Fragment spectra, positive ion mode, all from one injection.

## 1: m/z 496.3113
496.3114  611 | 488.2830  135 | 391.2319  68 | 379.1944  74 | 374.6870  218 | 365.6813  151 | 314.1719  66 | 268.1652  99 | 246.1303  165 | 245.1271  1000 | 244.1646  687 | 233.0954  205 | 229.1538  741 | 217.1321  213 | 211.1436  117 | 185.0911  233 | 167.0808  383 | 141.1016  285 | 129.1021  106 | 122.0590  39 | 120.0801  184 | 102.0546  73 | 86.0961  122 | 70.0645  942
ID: Ion C24H42N5O6+, likely [M+H]+ of C24H41N5O6; structure open. Estimated probability 0.78. It comes off at 4.4 min.
Fragment ions: 70.0645 C4H8N+ | 86.0961 C5H12N+ | 102.0546 C4H8NO2+ | 120.0801 C8H10N+ | 129.1021 C6H13N2O+ | 141.1016 C7H13N2O+ | 167.0808 C8H11N2O2+ | 185.0911 C8H13N2O3+ | 211.1436 C11H19N2O2+ | 217.1321 C13H17N2O+ | 229.1538 C11H21N2O3+ | 233.0954 C17H13O+ | 244.1646 C11H22N3O3+ | 245.1271 C14H17N2O2+ | 314.1719 C14H24N3O5+ | 379.1944 C18H27N4O5+ | 391.2319 C20H31N4O4+ | 496.3114 precursor

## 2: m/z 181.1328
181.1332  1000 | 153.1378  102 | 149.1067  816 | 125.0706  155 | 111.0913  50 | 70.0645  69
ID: Ion C10H17N2O+, likely [M+H]+ of C10H16N2O; structure open. Estimated probability 0.84. It comes off at 1.1 min.
Possible structures for C10H16N2O [M+H]+ (probability): 12% 1-oxido-2,5-di(propan-2-yl)pyrazin-1-ium, CC(C)c1c[n+]([O-])c(C(C)C)cn1 | 88% not listed
Fragment ions: 70.0645 C4H8N+ | 111.0913 C6H11N2+ loss of C4H6O | 125.0706 C6H9N2O+ loss of C4H8 | 149.1067 C9H13N2+ loss of CH4O | 153.1378 C9H17N2+ loss of CO | 181.1332 precursor

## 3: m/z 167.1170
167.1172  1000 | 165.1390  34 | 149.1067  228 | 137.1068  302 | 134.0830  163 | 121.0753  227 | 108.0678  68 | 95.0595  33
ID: Ion C9H15N2O+, likely [M+H]+ of C9H14N2O; structure open. Estimated probability 0.85. It comes off at 4.0 min.
Fragment ions: 95.0595 C5H7N2+ loss of C4H8O | 121.0753 C7H9N2+ loss of C2H6O | 137.1068 C8H13N2+ loss of CH2O | 149.1067 C9H13N2+ loss of H2O | 167.1172 precursor

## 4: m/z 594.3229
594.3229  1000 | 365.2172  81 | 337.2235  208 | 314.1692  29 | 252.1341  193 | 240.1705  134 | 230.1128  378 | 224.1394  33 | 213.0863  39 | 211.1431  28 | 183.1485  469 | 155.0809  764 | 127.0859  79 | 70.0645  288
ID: Tentatively CCC(C)C(NC(=O)C1CCCN1C(=O)CNC(=O)C1CCCN1)C(=O)N1CCCC1C(=O)NC(CC(N)=O)C(=O)O or a related isomer (C27H43N7O8, [M+H]+). Estimated probability 0.68. It comes off at 3.5 min.
Possible structures for C27H43N7O8 [M+H]+ (probability): 68% CCC(C)C(NC(=O)C1CCCN1C(=O)CNC(=O)C1CCCN1)C(=O)N1CCCC1C(=O)NC(CC(N)=O)C(=O)O | 4% CC(C)CC(NC(=O)C1CCCN1C(=O)CNC(=O)C1CCCN1)C(=O)N1CCCC1C(=O)NC(CC(N)=O)C(=O)O (in silico) | 28% not listed
Fragment ions: 70.0645 C4H8N+ | 127.0859 C6H11N2O+ | 155.0809 C7H11N2O2+ | 183.1485 C10H19N2O+ | 224.1394 C11H18N3O2+ | 240.1705 C12H22N3O2+ | 594.3229 precursor

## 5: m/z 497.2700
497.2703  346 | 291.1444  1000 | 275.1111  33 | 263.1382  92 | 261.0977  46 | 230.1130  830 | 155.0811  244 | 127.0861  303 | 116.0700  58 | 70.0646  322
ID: Tentatively CCC(C)C(NC(=O)C1CCCN1C(=O)CN)C(=O)N1CCCC1C(=O)NC(CC(N)=O)C(=O)O or a related isomer (C22H36N6O7, [M+H]+). Likely class: Polypeptides. Estimated probability 0.52. It comes off at 1.2 min.
Possible structures for C22H36N6O7 [M+H]+ (probability): 28% CCC(C)C(NC(=O)C1CCCN1C(=O)CN)C(=O)N1CCCC1C(=O)NC(CC(N)=O)C(=O)O | 6% CC(C)CC(NC(=O)C1CCCN1C(=O)CN)C(=O)N1CCCC1C(=O)NC(CC(N)=O)C(=O)O (in silico) | 4% CCC(C)C(NC(=O)CNC(=O)C1CCCN1)C(=O)N1CCCC1C(=O)NC(CC(N)=O)C(=O)O (in silico) | 62% not listed
Fragment ions: 70.0646 C4H8N+ | 116.0700 C5H10NO2+ | 127.0861 C6H11N2O+ | 155.0811 C7H11N2O2+ | 230.1130 C9H16N3O4+ | 263.1382 C14H19N2O3+ | 497.2703 precursor

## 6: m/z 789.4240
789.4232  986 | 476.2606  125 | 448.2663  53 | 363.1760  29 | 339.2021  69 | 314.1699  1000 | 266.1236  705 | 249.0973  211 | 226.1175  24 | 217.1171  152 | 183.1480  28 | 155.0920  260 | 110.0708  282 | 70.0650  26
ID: Tentative composition C36H57N10O10+. Estimated probability 0.68. It comes off at 1.8 min.
Possible structures for C36H56N10O10 [M+H]+ (probability): 8% CC(C)CC(NC(=O)C1CCCN1C(=O)C(CCC(N)=O)NC(=O)C(N)Cc1cnc[nH]1)C(=O)N1CCCC1C(=O)N1CCCC1C(=O)NC(C(=O)O)C(C)O (in silico) | 3% CCC(C)C(NC(=O)C1CCCN1C(=O)C(CCC(N)=O)NC(=O)C(N)Cc1cnc[nH]1)C(=O)N1CCCC1C(=O)N1CCCC1C(=O)NC(C(=O)O)C(C)O (in silico) | 89% not listed
Fragment ions: 110.0708 C5H8N3+ | 155.0920 C6H11N4O+ | 789.4232 precursor

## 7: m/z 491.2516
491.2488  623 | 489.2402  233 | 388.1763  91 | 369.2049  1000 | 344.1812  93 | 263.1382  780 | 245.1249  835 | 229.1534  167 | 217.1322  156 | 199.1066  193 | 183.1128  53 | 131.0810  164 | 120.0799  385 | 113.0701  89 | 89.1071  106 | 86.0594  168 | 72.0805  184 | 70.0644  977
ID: Fragments with one fitting formula: 89.1071 C4H13N2+, 86.0594 C4H8NO+, 72.0805 C4H10N+, 70.0644 C4H8N+. Often a marker: 70.0644 (proline immonium); isomers are possible. It comes off at 3.6 min.

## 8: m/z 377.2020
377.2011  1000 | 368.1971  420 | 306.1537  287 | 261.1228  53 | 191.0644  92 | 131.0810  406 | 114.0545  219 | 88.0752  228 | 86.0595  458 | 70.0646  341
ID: Fragments with one fitting formula: 88.0752 C4H10NO+, 86.0595 C4H8NO+, 70.0646 C4H8N+. Often a marker: 70.0646 (proline immonium); isomers are possible. It comes off at 2.1 min.

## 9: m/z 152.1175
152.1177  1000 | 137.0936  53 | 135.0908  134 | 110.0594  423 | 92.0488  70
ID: Ion C8H14N3+, likely [M+H]+ of C8H13N3; structure open. It comes off at 1.7 min.

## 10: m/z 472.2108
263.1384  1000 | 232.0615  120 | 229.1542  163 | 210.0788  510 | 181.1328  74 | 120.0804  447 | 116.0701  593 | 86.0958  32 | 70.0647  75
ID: Fragments with one fitting formula: 116.0701 C5H10NO2+, 70.0647 C4H8N+. It comes off at 1.2 min.

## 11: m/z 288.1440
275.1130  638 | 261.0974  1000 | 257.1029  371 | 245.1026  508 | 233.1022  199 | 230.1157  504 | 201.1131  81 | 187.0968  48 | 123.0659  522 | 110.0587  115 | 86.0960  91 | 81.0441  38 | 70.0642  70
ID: Precursor loses CH5N to 257.1029. Fragments with one fitting formula: 86.0960 C5H12N+, 70.0642 C4H8N+. It comes off at 1.5 min.

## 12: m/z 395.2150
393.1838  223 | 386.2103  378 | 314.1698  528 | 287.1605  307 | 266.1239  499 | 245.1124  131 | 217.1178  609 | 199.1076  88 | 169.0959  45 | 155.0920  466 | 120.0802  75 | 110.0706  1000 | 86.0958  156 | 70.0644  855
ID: Fragments with one fitting formula: 86.0958 C5H12N+, 70.0644 C4H8N+. Often a marker: 86.0958 (leucine or isoleucine immonium), 70.0644 (proline immonium); isomers are possible. It comes off at 2.0 min.

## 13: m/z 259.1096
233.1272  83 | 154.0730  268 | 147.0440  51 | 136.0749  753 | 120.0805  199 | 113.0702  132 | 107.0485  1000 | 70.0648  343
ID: The ion is C14H15N2O3+. Likely class: Carboxylic acids and derivatives. This scan alone may not settle the call. Estimated probability 0.96. It comes off at 1.5 min.
Possible structures (probability): 10% O=C1NC(Cc2ccc(O)cc2)C(=O)N2CCC=C12 as [M+H]+ | 4% O=C1C(Cc2ccc(O)cc2)NC(=O)C2(O)CCCN12 as [M+H-H2O]+ (in silico) | 86% not listed
Fragment ions: 70.0648 C4H8N+ | 107.0485 C7H7O+ | 113.0702 C5H9N2O+ | 120.0805 C8H10N+ | 136.0749 C8H10NO+ | 147.0440 C9H7O2+

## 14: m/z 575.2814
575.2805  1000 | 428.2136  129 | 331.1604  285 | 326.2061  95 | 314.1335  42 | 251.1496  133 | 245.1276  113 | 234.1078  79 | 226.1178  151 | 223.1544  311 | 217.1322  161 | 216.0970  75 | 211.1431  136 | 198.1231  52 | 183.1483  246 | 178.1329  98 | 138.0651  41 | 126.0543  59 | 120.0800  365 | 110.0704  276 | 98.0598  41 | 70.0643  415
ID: [M+H]+ of C27H38N6O8; probably NC(=O)CCC(NC(=O)C1CCCN1C(=O)C1CCCN1C(=O)C(N)Cc1ccccc1)C(=O)NC(CO)C(=O)O or a near isomer. Likely class: Polypeptides. Estimated probability 0.74. It comes off at 4.0 min.
Possible structures for C27H38N6O8 [M+H]+ (probability): 74% NC(=O)CCC(NC(=O)C1CCCN1C(=O)C1CCCN1C(=O)C(N)Cc1ccccc1)C(=O)NC(CO)C(=O)O | 26% not listed
Fragment ions: 70.0643 C4H8N+ | 98.0598 C5H8NO+ | 110.0704 C5H8N3+ | 120.0800 C8H10N+ | 126.0543 C6H8NO2+ | 138.0651 C6H8N3O+ | 178.1329 C10H16N3+ | 183.1483 C10H19N2O+ | 198.1231 C9H16N3O2+ | 211.1431 C11H19N2O2+ | 216.0970 C8H14N3O4+ | 217.1322 C13H17N2O+ | 226.1178 C10H16N3O3+ | 234.1078 C8H16N3O5+ | 245.1276 C14H17N2O2+ | 575.2805 precursor

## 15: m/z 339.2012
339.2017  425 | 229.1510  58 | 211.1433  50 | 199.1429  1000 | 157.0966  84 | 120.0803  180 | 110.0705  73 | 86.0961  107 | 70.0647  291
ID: Fragments with one fitting formula: 86.0961 C5H12N+, 70.0647 C4H8N+. Often a marker: 70.0647 (proline immonium); isomers are possible. Tentative formulas, best first: C16H27N4O4+ 0.12. It comes off at 3.9 min.

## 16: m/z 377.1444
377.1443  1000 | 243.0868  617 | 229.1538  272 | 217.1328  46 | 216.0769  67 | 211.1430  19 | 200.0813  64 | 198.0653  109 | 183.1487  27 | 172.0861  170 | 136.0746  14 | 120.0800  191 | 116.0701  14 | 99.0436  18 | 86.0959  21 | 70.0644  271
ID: [M+H]+ of C17H20N4O6, probably Riboflavin, Cc1cc2nc3c(=O)[nH]c(=O)nc-3n(CC(O)C(O)C(O)CO)c2cc1C. Likely class: Pteridines and derivatives. Estimated probability 0.81. It comes off at 4.0 min.
Possible structures for C17H20N4O6 [M+H]+ (probability): 81% Riboflavin, Cc1cc2nc3c(=O)[nH]c(=O)nc-3n(CC(O)C(O)C(O)CO)c2cc1C | 3% Cc1cc2nc3[nH]c(=O)n(CC(O)C(O)C(O)CO)c(=O)c3nc2cc1C | 3% Cc1cccc2c1nc1c(=O)n(C)c(=O)nc-1n2CC(O)C(O)C(O)CO | 13% not listed
Fragment ions: 70.0644 C4H8N+ | 120.0800 C8H10N+ | 172.0861 C10H10N3+ | 198.0653 C11H8N3O+ | 200.0813 C11H10N3O+ | 216.0769 C11H10N3O2+ | 217.1328 C13H17N2O+ | 377.1443 precursor

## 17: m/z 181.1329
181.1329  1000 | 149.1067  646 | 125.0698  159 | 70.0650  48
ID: Ion C10H17N2O+, likely [M+H]+ of C10H16N2O; structure open. Estimated probability 0.84. It comes off at 1.6 min.
Possible structures for C10H16N2O [M+H]+ (probability): 12% 1-oxido-2,5-di(propan-2-yl)pyrazin-1-ium, CC(C)c1c[n+]([O-])c(C(C)C)cn1 | 88% not listed
Fragment ions: 70.0650 C4H8N+ | 125.0698 C6H9N2O+ loss of C4H8 | 149.1067 C9H13N2+ loss of CH4O | 181.1329 precursor

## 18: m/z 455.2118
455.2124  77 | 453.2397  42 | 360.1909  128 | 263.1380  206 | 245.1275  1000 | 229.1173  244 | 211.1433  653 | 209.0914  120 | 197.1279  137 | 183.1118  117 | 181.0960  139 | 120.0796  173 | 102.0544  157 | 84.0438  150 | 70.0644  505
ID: Fragments with one fitting formula: 102.0544 C4H8NO2+, 70.0644 C4H8N+. Often a marker: 70.0644 (proline immonium); isomers are possible. Tentative formulas, best first: C24H31N4O3S+ 0.12. It comes off at 3.9 min.

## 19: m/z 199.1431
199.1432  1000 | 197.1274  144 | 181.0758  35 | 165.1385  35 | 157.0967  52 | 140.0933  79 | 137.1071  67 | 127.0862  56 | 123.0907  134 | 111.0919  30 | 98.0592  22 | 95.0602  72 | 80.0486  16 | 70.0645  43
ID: Ion C10H19N2O2+, likely [M+H]+ of C10H18N2O2; structure open. Estimated probability 0.81. It comes off at 3.0 min.
Possible structures for C10H18N2O2 [M+H]+ (probability): 6% Cc1c(C(C)C)n(O)c(C(C)C)[n+]1[O-] | 4% CC1CC(=NO)C(C(C)C)CC1=NO | 90% not listed
Fragment ions: 70.0645 C4H8N+ | 80.0486 C5H6N+ | 95.0602 C5H7N2+ | 98.0592 C5H8NO+ | 111.0919 C6H11N2+ loss of C4H8O2 | 123.0907 C7H11N2+ loss of C3H8O2 | 127.0862 C6H11N2O+ loss of C4H8O | 137.1071 C8H13N2+ loss of C2H6O2 | 157.0967 C7H13N2O2+ loss of C3H6 | 199.1432 precursor

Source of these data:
Species: Burkholderia cenocepacia
Acquired on: impact II
Strain: K56-2
Extract: C18 solid-phase extraction
Medium: LB
Time: 48 h
Dose: 30 uM
Study: Burkholderia trimethoprim SCFM2vsLB
